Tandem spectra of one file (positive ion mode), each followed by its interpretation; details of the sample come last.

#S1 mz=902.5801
339.288(6)
625.516(100) C39H70NaO4+
885.540(17)
902.570(20) C45H85NNaO15+ (precursor)
What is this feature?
Tentative composition C45H85NNaO15+. Another ion of the same compound would help confirm this. Estimated probability 0.82. Retention time: 321 s.

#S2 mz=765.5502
184.072(15) C5H15NO4P+
185.076(2)
337.274(3)
338.277(3)
339.287(2)
340.293(3)
543.496(2)
621.492(1)
623.498(8)
624.504(100)
666.482(5) C38H69NO6P+ (loss of C5H9NO)
706.538(7)
707.537(68) C42H76O6P+ (loss of CH2N2O)
725.559(11)
726.555(8)
730.575(2)
745.474(2)
751.583(3)
752.571(2)
756.552(5)
757.530(2)
757.563(4)
Which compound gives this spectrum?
A weak lead: SM 38:6;O3, C43H77N2O7P, [M+H]+. Estimated probability 0.52. Retention time: 365 s.

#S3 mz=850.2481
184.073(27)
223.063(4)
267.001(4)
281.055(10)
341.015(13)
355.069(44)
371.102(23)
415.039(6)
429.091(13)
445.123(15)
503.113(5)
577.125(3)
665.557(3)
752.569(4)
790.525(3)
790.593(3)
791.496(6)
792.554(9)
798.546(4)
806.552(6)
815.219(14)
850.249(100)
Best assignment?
Reads as siloxane background ion. This scan alone may not settle the call. Estimated probability 0.93. Retention time: 369 s.

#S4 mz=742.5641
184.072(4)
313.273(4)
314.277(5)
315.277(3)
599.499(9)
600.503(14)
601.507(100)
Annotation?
Tentative composition C42H79NO7P+. What was isolated is the M+2 isotope of that ion. Estimated probability 0.80. Retention time: 380 s.

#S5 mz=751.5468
184.070(6)
327.292(1)
361.280(2)
362.275(5)
363.276(6) C19H39O6+
389.269(3)
390.257(4)
391.268(5) C20H39O7+
579.531(100) C37H71O4+
608.510(1)
610.514(10)
733.533(3)
Which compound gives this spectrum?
Tentative composition C40H80O10P+. Retention time: 381 s.

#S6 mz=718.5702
184.072(13) C5H15NO4P+
577.517(100) C37H69O4+
What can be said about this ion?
Likely formula C40H80NO7P ([M+H]+, ion C40H81NO7P+). Likely class: Glycerophospholipids. This scan alone may not settle the call. Estimated probability 0.89. Retention time: 408 s.

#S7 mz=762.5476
86.098(2)
125.000(6) C2H6O4P+
184.072(100) C5H15NO4P+
185.076(54)
186.077(28)
378.277(3)
385.273(5)
760.148(6)
What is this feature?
Tentative composition C44H77NO7P+. Estimated probability 0.78. Retention time: 414 s.

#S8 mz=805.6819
143.154(1)
184.073(25) C5H15NO4P+
185.076(1)
385.275(1)
386.275(1)
622.489(1)
746.476(1)
746.594(1)
747.607(3)
762.579(1)
773.651(1) C44H90N2O6P+ (loss of CH4O)
774.653(1)
788.616(2)
789.613(2)
795.632(1)
796.643(1)
799.662(2)
800.664(2)
805.674(100) C45H94N2O7P+ (precursor)
Best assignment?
Tentative composition C45H94N2O7P+. Estimated probability 0.59. Retention time: 460 s.

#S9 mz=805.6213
184.073(100) C5H15NO4P+
185.077(16)
385.265(11)
386.275(30)
421.314(11)
622.485(30) C36H67N2O4P+•
622.594(24) C43H76NO+
664.570(20)
745.497(13)
746.472(46)
746.598(38) C46H83O5P+•
747.604(47) C46H84O5P+ (loss of CH2N2O)
762.546(15)
763.595(13) C46H84O6P+ (loss of CH2N2)
770.608(15) C47H83N2O4P+•
770.638(22)
787.627(11)
788.612(49)
789.608(28)
799.666(31)
800.648(15)
800.673(14)
What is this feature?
Tentative composition C47H86N2O6P+. Estimated probability 0.56. Retention time: 470 s.

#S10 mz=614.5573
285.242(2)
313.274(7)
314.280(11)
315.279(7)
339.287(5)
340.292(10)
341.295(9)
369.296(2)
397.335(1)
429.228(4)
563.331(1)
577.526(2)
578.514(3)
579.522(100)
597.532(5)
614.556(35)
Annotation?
Mass differences fit H2O + NH3 to 579.522. Candidate ion formulas, none certain: C39H72N3O2+ (77% of fragment height). Retention time: 480 s.

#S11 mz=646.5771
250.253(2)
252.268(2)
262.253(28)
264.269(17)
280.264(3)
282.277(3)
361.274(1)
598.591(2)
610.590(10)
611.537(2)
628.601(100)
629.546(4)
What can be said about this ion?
Ion formula C41H76NO4+; adduct and structure open. Much of the strong signal is not assigned to this ion. Retention time: 485 s.

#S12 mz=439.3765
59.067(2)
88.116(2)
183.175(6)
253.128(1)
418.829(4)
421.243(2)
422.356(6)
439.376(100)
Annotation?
Tentative composition C27H51O4+. May be an in-source fragment. Retention time: 492 s.

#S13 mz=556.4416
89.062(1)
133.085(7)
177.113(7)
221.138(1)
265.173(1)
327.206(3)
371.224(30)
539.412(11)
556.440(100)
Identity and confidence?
Tentative composition C28H62NO9+. The call may need more than this one scan. Retention time: 492 s.

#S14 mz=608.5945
224.238(3)
236.237(34) C16H30N+
238.255(1)
250.253(7) C17H32N+
254.249(4) C16H32NO+
264.271(1)
268.264(1)
560.583(3)
572.572(9)
590.584(100) C39H76NO2+ (loss of H2O)
608.591(25) C39H78NO3+ (precursor)
Identity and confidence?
A weak lead: Cer 39:1;O2, C39H77NO3, [M+H]+. Estimated probability 0.62. Retention time: 495 s.

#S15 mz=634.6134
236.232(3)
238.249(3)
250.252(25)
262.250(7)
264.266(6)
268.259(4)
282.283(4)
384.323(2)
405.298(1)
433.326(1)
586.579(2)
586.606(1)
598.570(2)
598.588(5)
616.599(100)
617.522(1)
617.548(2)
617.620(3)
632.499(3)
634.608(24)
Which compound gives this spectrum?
Candidate ion formulas, none certain: C41H80NO3+ (46% of fragment height). Top candidate: [M+H]+ of C41H79NO3. If C41H80NO3+: main product ions: 616.599 C41H78NO2+, 598.588 C41H76NO+, 250.252 C17H32N+. Retention time: 495 s.

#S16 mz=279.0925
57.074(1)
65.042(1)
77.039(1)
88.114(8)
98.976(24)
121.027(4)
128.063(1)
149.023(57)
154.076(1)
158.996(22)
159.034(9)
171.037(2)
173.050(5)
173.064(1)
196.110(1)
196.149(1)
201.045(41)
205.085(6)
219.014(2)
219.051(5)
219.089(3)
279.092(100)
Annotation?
Ion formula C18H16OP+; adduct and structure open. Retention time: 502 s.

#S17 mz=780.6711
100.110(3)
184.072(2)
361.270(1)
467.409(16) C29H55O4+
474.334(1)
481.394(1)
495.440(9) C31H59O4+
507.404(11) C31H55O5+
521.469(1)
523.477(2)
535.433(27) C33H59O5+
563.466(25) C35H63O5+
575.500(5) C37H67O4+
591.497(4) C37H67O5+
597.485(9)
637.508(2)
720.571(2)
721.471(13)
727.614(1)
745.620(6)
763.640(15) C47H87O7+ (loss of NH3)
780.668(100) C47H90NO7+ (precursor)
Identity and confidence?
Tentative composition C47H90NO7+. Retention time: 509 s.

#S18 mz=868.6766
184.073(12)
654.616(1) C42H81NNaO2+
778.567(1)
778.607(2)
779.613(1)
808.625(1)
810.593(14) C44H86NNaO8P+ (loss of C4H10)
812.609(1) C44H88NNaO8P+ (loss of C4H8)
837.670(3)
837.698(1)
838.173(1)
838.673(5)
839.691(1)
868.675(100) C48H96NNaO8P+ (precursor)
Annotation?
A weak lead: PC 40:0, C48H96NO8P, [M+Na]+. Estimated probability 0.57. Retention time: 513 s.

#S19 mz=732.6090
184.073(5) C9H12O4+•
203.178(1)
229.178(1)
257.213(2) C15H29O3+
269.226(1) C20H29+
287.236(3) C20H31O+
411.346(23) C25H47O4+
435.345(2) C27H47O4+
437.361(3) C27H49O4+
439.376(4) C27H51O4+
461.361(1) C29H49O4+
491.408(4) C31H55O4+
515.407(9) C33H55O4+
517.423(2) C33H57O4+
521.453(1) C33H61O4+
543.436(7)
545.450(2)
547.332(2)
573.495(1)
697.574(1) C45H77O5+ (loss of H2O + NH3)
715.585(6) C45H79O6+ (loss of NH3)
732.609(100) C45H82NO6+ (precursor)
Best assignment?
Tentative composition C45H82NO6+. Retention time: 522 s.

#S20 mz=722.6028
147.118(4)
161.133(4)
233.223(2)
243.207(3)
247.238(3)
257.227(2)
287.276(2)
301.215(5) C20H29O2+
337.241(2)
369.350(100) C27H45+
370.370(3)
371.354(2)
425.369(2)
579.520(3)
581.539(3)
607.564(7) C39H75O4+
669.564(3)
669.656(2)
687.565(10)
705.494(12)
705.569(4)
722.610(50) C47H80NO4+ (precursor)
What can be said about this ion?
Probably CE 20:4;O2, C47H76O4, as [M+NH4]+. Estimated probability 0.86. Retention time: 523 s.

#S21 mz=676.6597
252.268(2)
264.268(21) C18H34N+
278.285(1)
280.299(1)
282.276(2)
290.285(2)
292.303(15)
310.312(2)
367.340(1)
398.329(1)
445.366(1)
616.153(3)
616.181(12)
617.175(2)
628.628(2)
628.654(1)
640.636(11) C44H82NO+ (loss of 2 H2O)
658.646(100) C44H84NO2+ (loss of H2O)
659.618(1)
Identity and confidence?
A weak lead: Cer 44:2;O2, C44H85NO3, [M+H]+. Estimated probability 0.57. Retention time: 533 s.

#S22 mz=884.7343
277.216(6) C18H29O2+
523.475(6)
563.474(6)
571.472(2)
573.487(21) C37H65O4+
575.504(6) C37H67O4+
585.447(9) C37H61O5+
587.466(38) C37H63O5+
589.481(14) C37H65O5+
599.503(14) C39H67O4+
601.519(5) C39H69O4+
611.465(19) C39H63O5+
613.479(12) C39H65O5+
625.504(2)
672.623(2)
739.586(5) C47H79O6+
783.570(2)
797.618(2)
849.673(3)
849.698(10) C55H93O6+ (loss of H2O + NH3)
866.707(4)
867.703(100) C55H95O7+ (loss of NH3)
Which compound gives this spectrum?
Likely formula C55H94O7 ([M+NH4]+, ion C55H98NO7+). Likely class: Glycerolipids. Estimated probability 0.96. Retention time: 534 s.

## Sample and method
Organism or sample type: Homo sapiens
Sample metadata: method: positive mode; clinical group: Sudden Infant Death Syndrome; material: postmortem serum
Title: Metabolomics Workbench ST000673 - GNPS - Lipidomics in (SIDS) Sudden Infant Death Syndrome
Keywords: Metabolomics Workbench, ST000673, MS analysis
Accession: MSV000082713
